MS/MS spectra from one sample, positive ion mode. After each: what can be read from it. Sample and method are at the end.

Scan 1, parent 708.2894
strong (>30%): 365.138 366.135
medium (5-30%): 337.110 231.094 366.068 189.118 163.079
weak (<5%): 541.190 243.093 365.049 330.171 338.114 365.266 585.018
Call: Ranked ion formulas (unconfirmed): C31H50NO15S+ (score 0.17, explains 97%). Elutes at 5.9 min.

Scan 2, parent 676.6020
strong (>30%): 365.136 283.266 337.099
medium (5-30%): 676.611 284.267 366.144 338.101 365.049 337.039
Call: Best ion formula, uncertain: C39H82NO7+. Elutes at 9.6 min.

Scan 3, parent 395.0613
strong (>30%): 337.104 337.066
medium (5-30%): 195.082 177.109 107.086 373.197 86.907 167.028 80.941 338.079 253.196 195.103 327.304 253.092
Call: By mass alone: 107.086 C8H11+. Elutes at 9.9 min.

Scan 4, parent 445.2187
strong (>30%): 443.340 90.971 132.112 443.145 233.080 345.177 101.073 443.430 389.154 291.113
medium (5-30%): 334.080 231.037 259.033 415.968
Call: By mass alone: 132.112 C5H14N3O+, 101.073 C4H9N2O+. Elutes at 8.9 min.

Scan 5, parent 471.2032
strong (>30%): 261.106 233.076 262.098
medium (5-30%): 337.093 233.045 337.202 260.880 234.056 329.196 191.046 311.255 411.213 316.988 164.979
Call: Best ion formula, uncertain: C24H32NaO8+. This scan alone may not settle the call. Estimated probability 0.69. Elutes at 2.8 min.
Fragment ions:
  191.046: C12H8NaO+
  233.076: C11H14NaO4+

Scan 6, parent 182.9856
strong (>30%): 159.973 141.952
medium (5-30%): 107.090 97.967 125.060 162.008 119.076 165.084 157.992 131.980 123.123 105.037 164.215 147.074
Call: Likely inorganic or metal-containing ion. This scan alone may not settle the call. Estimated probability 0.77. Elutes at 2.2 min.

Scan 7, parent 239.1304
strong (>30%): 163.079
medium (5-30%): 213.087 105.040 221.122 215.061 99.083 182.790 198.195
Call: Losses from the precursor: H2O to 221.122. Ranked ion formulas (unconfirmed): C10H23O4S+ (score 0.14, explains 41%). Elutes at 6.1 min.

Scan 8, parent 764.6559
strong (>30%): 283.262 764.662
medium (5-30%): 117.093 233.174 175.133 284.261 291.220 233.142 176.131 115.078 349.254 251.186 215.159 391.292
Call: Best ion formula, uncertain: C43H90NO9+. This scan alone may not settle the call. Estimated probability 0.67. Elutes at 9.4 min.
Fragment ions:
  175.133: C9H19O3+
  233.174: C12H25O4+
  251.186: C12H27O5+
  283.262: C18H35O2+
  284.261: C17H34NO2+
  349.254: C25H33O+
  764.662: C43H90NO9+ precursor
Chance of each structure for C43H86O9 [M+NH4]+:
  CCCCCCCCCCCCCCCC(=O)OCCOCCOCCOCCOCCOCCOCCOCCCCCCCCCCCCC (0.34)
  not listed (0.66)

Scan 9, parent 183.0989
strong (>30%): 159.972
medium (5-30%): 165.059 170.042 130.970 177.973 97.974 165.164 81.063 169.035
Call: Best ion formula, uncertain: C10H15O3+. This scan alone may not settle the call. Much of the strong signal is not assigned to this ion. Elutes at 5.3 min.

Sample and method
Instrument: maXis
Run type: blank
Method: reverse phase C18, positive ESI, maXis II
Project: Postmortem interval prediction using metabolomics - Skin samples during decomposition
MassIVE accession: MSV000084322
